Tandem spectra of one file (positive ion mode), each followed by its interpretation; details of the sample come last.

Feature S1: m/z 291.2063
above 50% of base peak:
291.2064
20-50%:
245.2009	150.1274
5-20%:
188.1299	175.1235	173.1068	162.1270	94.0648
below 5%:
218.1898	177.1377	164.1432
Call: C17H27N2O2+; most likely C17H26N2O2 as [M+H]+. No structure assigned. Likely class: Carboxylic acids and derivatives. (p = 0.85). It comes off at 8.8 min.
Peak formulas, by exact mass: 94.0648 C6H8N+; 150.1274 C10H16N+; 162.1270 C11H16N+; 164.1432 C11H18N+; 173.1068 C11H13N2+; 175.1235 C11H15N2+; 177.1377 C11H17N2+; 188.1299 C12H16N2+•; 245.2009 C16H25N2+ loss of CH2O2; 291.2064 C17H27N2O2+ (precursor)

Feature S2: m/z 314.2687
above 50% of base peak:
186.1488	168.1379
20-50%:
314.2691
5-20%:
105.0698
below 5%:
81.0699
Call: C18H36NO3+; most likely C18H35NO3 as [M+H]+. No structure assigned. (p = 0.74). It comes off at 9.3 min.
Peak formulas, by exact mass: 81.0699 C6H9+; 105.0698 C8H9+; 168.1379 C10H18NO+; 186.1488 C10H20NO2+; 314.2691 C18H36NO3+ (precursor)

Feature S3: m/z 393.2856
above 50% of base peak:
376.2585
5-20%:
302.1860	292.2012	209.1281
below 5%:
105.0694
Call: Tentatively CC(C)(C)C(=O)Nc1cc(NC(=O)C(C)(C)C)cc(NC(=O)C(C)(C)C)c1 (C21H33N3O3, [M+NH4]+). Likely class: Benzene and substituted derivatives. (p = 0.64). It comes off at 10.5 min.
Ranked candidates for C21H33N3O3 [M+NH4]+: 64% CC(C)(C)C(=O)Nc1cc(NC(=O)C(C)(C)C)cc(NC(=O)C(C)(C)C)c1; 5% N-[3,5-bis(2-methylbutanoylamino)phenyl]-2-methylbutanamide, CCC(C)C(=O)Nc1cc(NC(=O)C(C)CC)cc(NC(=O)C(C)CC)c1; 31% not listed
Peak formulas, by exact mass: 209.1281 C11H17N2O2+; 292.2012 C16H26N3O2+; 376.2585 C21H34N3O3+ loss of NH3

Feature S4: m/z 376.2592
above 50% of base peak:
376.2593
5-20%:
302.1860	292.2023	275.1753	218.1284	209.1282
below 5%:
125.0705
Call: Tentatively CC(C)(C)C(=O)Nc1cc(NC(=O)C(C)(C)C)cc(NC(=O)C(C)(C)C)c1 (C21H33N3O3, [M+H]+). Likely class: Benzene and substituted derivatives. (p = 0.68). It comes off at 10.2 min.
Ranked candidates for C21H33N3O3 [M+H]+: 68% CC(C)(C)C(=O)Nc1cc(NC(=O)C(C)(C)C)cc(NC(=O)C(C)(C)C)c1; 32% not listed
Peak formulas, by exact mass: 125.0705 C6H9N2O+; 209.1282 C11H17N2O2+; 218.1284 C12H16N3O+; 275.1753 C16H23N2O2+; 292.2023 C16H26N3O2+ loss of C5H8O; 302.1860 C17H24N3O2+ loss of C4H10O; 376.2593 C21H34N3O3+ (precursor)

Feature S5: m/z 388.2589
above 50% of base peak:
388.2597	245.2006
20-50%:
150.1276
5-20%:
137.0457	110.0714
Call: Best ion formula, uncertain: C22H34N3O3+. (p = 0.52). It comes off at 9.2 min.
Peak formulas, by exact mass: 110.0714 C5H8N3+; 150.1276 C10H16N+; 245.2006 C16H25N2+; 388.2597 C22H34N3O3+ (precursor)

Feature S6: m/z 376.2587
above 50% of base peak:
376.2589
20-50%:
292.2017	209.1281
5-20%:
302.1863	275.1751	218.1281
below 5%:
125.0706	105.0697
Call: Tentatively CC(C)(C)C(=O)Nc1cc(NC(=O)C(C)(C)C)cc(NC(=O)C(C)(C)C)c1 (C21H33N3O3, [M+H]+). (p = 0.68). It comes off at 10.2 min.
Ranked candidates for C21H33N3O3 [M+H]+: 68% CC(C)(C)C(=O)Nc1cc(NC(=O)C(C)(C)C)cc(NC(=O)C(C)(C)C)c1; 32% not listed
Peak formulas, by exact mass: 105.0697 C8H9+; 125.0706 C6H9N2O+; 209.1281 C11H17N2O2+; 218.1281 C12H16N3O+; 275.1751 C16H23N2O2+; 292.2017 C16H26N3O2+ loss of C5H8O; 302.1863 C17H24N3O2+ loss of C4H10O; 376.2589 C21H34N3O3+ (precursor)

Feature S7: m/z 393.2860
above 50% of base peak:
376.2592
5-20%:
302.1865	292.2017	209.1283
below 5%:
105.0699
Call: Tentatively CC(C)(C)C(=O)Nc1cc(NC(=O)C(C)(C)C)cc(NC(=O)C(C)(C)C)c1 (C21H33N3O3, [M+NH4]+). (p = 0.64). It comes off at 10.5 min.
Ranked candidates for C21H33N3O3 [M+NH4]+: 64% CC(C)(C)C(=O)Nc1cc(NC(=O)C(C)(C)C)cc(NC(=O)C(C)(C)C)c1; 5% N-[3,5-bis(2-methylbutanoylamino)phenyl]-2-methylbutanamide, CCC(C)C(=O)Nc1cc(NC(=O)C(C)CC)cc(NC(=O)C(C)CC)c1; 31% not listed
Peak formulas, by exact mass: 209.1283 C11H17N2O2+; 292.2017 C16H26N3O2+; 302.1865 C19H26O3+•; 376.2592 C21H34N3O3+ loss of NH3

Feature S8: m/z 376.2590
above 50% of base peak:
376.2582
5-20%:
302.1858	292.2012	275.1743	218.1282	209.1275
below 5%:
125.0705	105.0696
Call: Tentatively CC(C)(C)C(=O)Nc1cc(NC(=O)C(C)(C)C)cc(NC(=O)C(C)(C)C)c1 (C21H33N3O3, [M+H]+). Likely class: Benzene and substituted derivatives. (p = 0.68). It comes off at 10.5 min.
Ranked candidates for C21H33N3O3 [M+H]+: 68% CC(C)(C)C(=O)Nc1cc(NC(=O)C(C)(C)C)cc(NC(=O)C(C)(C)C)c1; 32% not listed
Peak formulas, by exact mass: 105.0696 C8H9+; 125.0705 C6H9N2O+; 209.1275 C11H17N2O2+; 218.1282 C12H16N3O+; 275.1743 C16H23N2O2+; 292.2012 C16H26N3O2+ loss of C5H8O; 302.1858 C17H24N3O2+ loss of C4H10O; 376.2582 C21H34N3O3+ (precursor)

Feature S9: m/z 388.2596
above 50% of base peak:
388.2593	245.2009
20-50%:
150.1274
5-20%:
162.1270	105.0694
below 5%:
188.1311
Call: Best ion formula, uncertain: C22H34N3O3+. (p = 0.79). It comes off at 9.2 min.
Peak formulas, by exact mass: 105.0694 C8H9+; 150.1274 C10H16N+; 162.1270 C11H16N+; 245.2009 C16H25N2+; 388.2593 C22H34N3O3+ (precursor)

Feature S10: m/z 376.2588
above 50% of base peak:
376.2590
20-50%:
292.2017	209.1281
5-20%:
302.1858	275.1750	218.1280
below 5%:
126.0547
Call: Tentatively CC(C)(C)C(=O)Nc1cc(NC(=O)C(C)(C)C)cc(NC(=O)C(C)(C)C)c1 (C21H33N3O3, [M+H]+). Likely class: Benzene and substituted derivatives. (p = 0.68). It comes off at 10.3 min.
Ranked candidates for C21H33N3O3 [M+H]+: 68% CC(C)(C)C(=O)Nc1cc(NC(=O)C(C)(C)C)cc(NC(=O)C(C)(C)C)c1; 32% not listed
Peak formulas, by exact mass: 126.0547 C6H8NO2+; 209.1281 C11H17N2O2+; 218.1280 C12H16N3O+; 275.1750 C16H23N2O2+; 292.2017 C16H26N3O2+ loss of C5H8O; 302.1858 C17H24N3O2+ loss of C4H10O; 376.2590 C21H34N3O3+ (precursor)

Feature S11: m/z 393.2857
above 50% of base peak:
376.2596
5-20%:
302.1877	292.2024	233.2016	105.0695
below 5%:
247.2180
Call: Tentatively CC(C)(C)C(=O)Nc1cc(NC(=O)C(C)(C)C)cc(NC(=O)C(C)(C)C)c1 (C21H33N3O3, [M+NH4]+). Likely class: Benzene and substituted derivatives. (p = 0.62). It comes off at 10.4 min.
Ranked candidates for C21H33N3O3 [M+NH4]+: 62% CC(C)(C)C(=O)Nc1cc(NC(=O)C(C)(C)C)cc(NC(=O)C(C)(C)C)c1; 5% N-[3,5-bis(2-methylbutanoylamino)phenyl]-2-methylbutanamide, CCC(C)C(=O)Nc1cc(NC(=O)C(C)CC)cc(NC(=O)C(C)CC)c1; 33% not listed
Peak formulas, by exact mass: 105.0695 C8H9+; 233.2016 C15H25N2+; 292.2024 C16H26N3O2+; 302.1877 C19H26O3+•; 376.2596 C21H34N3O3+ loss of NH3

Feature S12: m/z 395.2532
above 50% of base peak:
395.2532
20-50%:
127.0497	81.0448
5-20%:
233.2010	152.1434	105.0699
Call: Best ion formula, uncertain: C21H35N2O5+. (p = 0.60). It comes off at 8.7 min.
Peak formulas, by exact mass: 81.0448 C4H5N2+; 105.0699 C8H9+; 127.0497 C5H7N2O2+; 152.1434 C10H18N+; 233.2010 C15H25N2+; 395.2532 C21H35N2O5+ (precursor)

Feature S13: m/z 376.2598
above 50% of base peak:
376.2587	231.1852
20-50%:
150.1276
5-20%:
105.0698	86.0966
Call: Best ion formula, uncertain: C21H34N3O3+. (p = 0.81). It comes off at 8.9 min.
Peak formulas, by exact mass: 86.0966 C5H12N+; 105.0698 C8H9+; 150.1276 C10H16N+; 231.1852 C15H23N2+; 376.2587 C21H34N3O3+ (precursor)

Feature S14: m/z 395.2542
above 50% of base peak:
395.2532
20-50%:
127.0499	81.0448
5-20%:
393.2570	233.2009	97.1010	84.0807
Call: Tentative formulas, best first: C21H35N2O5+, score 0.79. If right, neutral C21H34N2O5, [M+H]+. Assuming C21H35N2O5+: assigned ions: 233.2009 C15H25N2+, 127.0499 C5H7N2O2+, 97.1010 C7H13+, 84.0807 C5H10N+, 81.0448 C4H5N2+. Precursor loses C6H10O5 to 233.2009. It comes off at 8.4 min.

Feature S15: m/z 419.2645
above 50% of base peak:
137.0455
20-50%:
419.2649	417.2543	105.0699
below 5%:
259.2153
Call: C22H35N4O4+; most likely C22H34N4O4 as [M+H]+. No structure assigned. This scan alone may not settle the call. (p = 0.70). It comes off at 10.3 min.
Ranked candidates for C22H34N4O4 [M+H]+: 24% CC(C)(C)OC(=O)CC(CCCC1CCCCC1)C1N=C(c2ncccn2)N(O)O1; 9% CC(C)(C)OC(=O)CC(CCCC1CCCCC1)C1N=C(c2cncnc2)N(O)O1; 67% not listed
Peak formulas, by exact mass: 105.0699 C8H9+; 137.0455 C5H5N4O+; 419.2649 C22H35N4O4+ (precursor)

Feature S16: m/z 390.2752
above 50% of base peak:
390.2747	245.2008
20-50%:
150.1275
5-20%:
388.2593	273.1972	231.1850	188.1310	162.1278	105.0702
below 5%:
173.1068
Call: Best ion formula, uncertain: C22H36N3O3+. (p = 0.61). It comes off at 9.3 min.
Peak formulas, by exact mass: 105.0702 C8H9+; 150.1275 C10H16N+; 162.1278 C11H16N+; 231.1850 C15H23N2+; 245.2008 C16H25N2+; 273.1972 C17H25N2O+; 390.2747 C22H36N3O3+ (precursor)

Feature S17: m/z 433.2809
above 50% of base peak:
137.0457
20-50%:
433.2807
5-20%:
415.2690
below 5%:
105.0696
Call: Best ion formula, uncertain: C23H37N4O4+. (p = 0.61). It comes off at 10.6 min.
Peak formulas, by exact mass: 105.0696 C8H9+; 137.0457 C5H5N4O+; 415.2690 C23H35N4O3+ loss of H2O; 433.2807 C23H37N4O4+ (precursor)

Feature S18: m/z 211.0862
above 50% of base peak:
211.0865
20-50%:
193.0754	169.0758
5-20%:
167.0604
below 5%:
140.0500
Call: Tentatively 1-acetyl beta carboline, CC(=O)c1nccc2c1[nH]c1ccccc12 (C13H10N2O, [M+H]+). (p = 0.57). It comes off at 8.7 min.
Ranked candidates for C13H10N2O [M+H]+: 57% 1-acetyl beta carboline, CC(=O)c1nccc2c1[nH]c1ccccc12; 4% 1-(9H-pyrido[3,4-b]indol-3-yl)ethanone, CC(=O)c1cc2c(cn1)[nH]c1ccccc12; 39% not listed
Peak formulas, by exact mass: 140.0500 C10H6N+ loss of C3H5NO; 167.0604 C11H7N2+ loss of C2H4O; 169.0758 C11H9N2+ loss of C2H2O; 193.0754 C13H9N2+ loss of H2O; 211.0865 C13H11N2O+ (precursor)

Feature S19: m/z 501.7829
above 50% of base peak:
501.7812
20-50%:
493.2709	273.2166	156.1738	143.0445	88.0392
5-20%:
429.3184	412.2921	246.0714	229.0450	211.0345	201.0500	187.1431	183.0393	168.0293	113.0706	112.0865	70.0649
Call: Fragments with one fitting formula: 143.0445 C5H7N2O3+, 113.0706 C5H9N2O+, 112.0865 C5H10N3+, 88.0392 C3H6NO2+, 70.0649 C4H8N+. Commonly read as 70.0649 (proline immonium), though other structures fit. It comes off at 8.4 min.

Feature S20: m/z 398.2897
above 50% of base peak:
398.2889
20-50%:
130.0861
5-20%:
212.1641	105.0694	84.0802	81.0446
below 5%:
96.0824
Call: Best ion formula, uncertain: C22H40NO5+. (p = 0.59). It comes off at 8.6 min.
Peak formulas, by exact mass: 84.0802 C5H10N+; 105.0694 C8H9+; 130.0861 C6H12NO2+; 212.1641 C12H22NO2+; 398.2889 C22H40NO5+ (precursor)

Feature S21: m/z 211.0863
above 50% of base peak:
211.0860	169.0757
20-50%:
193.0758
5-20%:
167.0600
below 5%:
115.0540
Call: Likely 1-acetyl beta carboline, CC(=O)c1nccc2c1[nH]c1ccccc12 (C13H10N2O, [M+H]+). (p = 0.74). It comes off at 8.7 min.
Ranked candidates for C13H10N2O [M+H]+: 74% 1-acetyl beta carboline, CC(=O)c1nccc2c1[nH]c1ccccc12; 5% 1-(3H-benzo[e]benzimidazol-2-yl)ethanone, CC(=O)c1nc2c(ccc3ccccc32)[nH]1; 21% not listed
Peak formulas, by exact mass: 115.0540 C9H7+ loss of C4H4N2O; 167.0600 C11H7N2+ loss of C2H4O; 169.0757 C11H9N2+ loss of C2H2O; 193.0758 C13H9N2+ loss of H2O; 211.0860 C13H11N2O+ (precursor)

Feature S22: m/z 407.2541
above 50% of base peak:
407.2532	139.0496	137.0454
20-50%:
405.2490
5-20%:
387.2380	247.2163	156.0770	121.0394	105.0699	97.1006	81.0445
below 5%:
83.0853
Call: Fragments with one fitting formula: 156.0770 C6H10N3O2+, 139.0496 C6H7N2O2+, 105.0699 C8H9+, 97.1006 C7H13+, 81.0445 C4H5N2+. It comes off at 9.1 min.

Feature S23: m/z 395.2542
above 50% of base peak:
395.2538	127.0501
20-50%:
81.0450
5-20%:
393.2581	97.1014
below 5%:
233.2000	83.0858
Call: Tentative formulas, best first: C21H35N2O5+, score 0.66. If right, neutral C21H34N2O5, [M+H]+. Assuming C21H35N2O5+: assigned ions: 127.0501 C5H7N2O2+, 97.1014 C7H13+, 83.0858 C6H11+, 81.0450 C4H5N2+. It comes off at 8.5 min.

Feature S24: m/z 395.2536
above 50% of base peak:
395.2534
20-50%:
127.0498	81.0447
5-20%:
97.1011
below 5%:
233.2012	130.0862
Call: Best ion formula, uncertain: C21H35N2O5+. (p = 0.60). It comes off at 8.5 min.
Peak formulas, by exact mass: 81.0447 C4H5N2+; 97.1011 C7H13+; 127.0498 C5H7N2O2+; 130.0862 C6H12NO2+; 233.2012 C15H25N2+; 395.2534 C21H35N2O5+ (precursor)

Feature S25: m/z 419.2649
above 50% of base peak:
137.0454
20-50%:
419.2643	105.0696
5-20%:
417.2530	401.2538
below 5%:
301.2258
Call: C22H35N4O4+; most likely C22H34N4O4 as [M+H]+. No structure assigned. This scan alone may not settle the call. (p = 0.70). It comes off at 10.3 min.
Ranked candidates for C22H34N4O4 [M+H]+: 24% CC(C)(C)OC(=O)CC(CCCC1CCCCC1)C1N=C(c2ncccn2)N(O)O1; 9% CC(C)(C)OC(=O)CC(CCCC1CCCCC1)C1N=C(c2cncnc2)N(O)O1; 67% not listed
Peak formulas, by exact mass: 105.0696 C8H9+; 137.0454 C5H5N4O+; 401.2538 C22H33N4O3+ loss of H2O; 419.2643 C22H35N4O4+ (precursor)

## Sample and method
Organism or sample type: Pseudoalteromonas
Mass spectrometer: impact II
Preparation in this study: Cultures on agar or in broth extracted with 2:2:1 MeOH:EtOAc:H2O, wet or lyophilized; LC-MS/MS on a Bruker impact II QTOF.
Medium: agar
Strain: DL2-H3
Extract: Lyophilized
Title: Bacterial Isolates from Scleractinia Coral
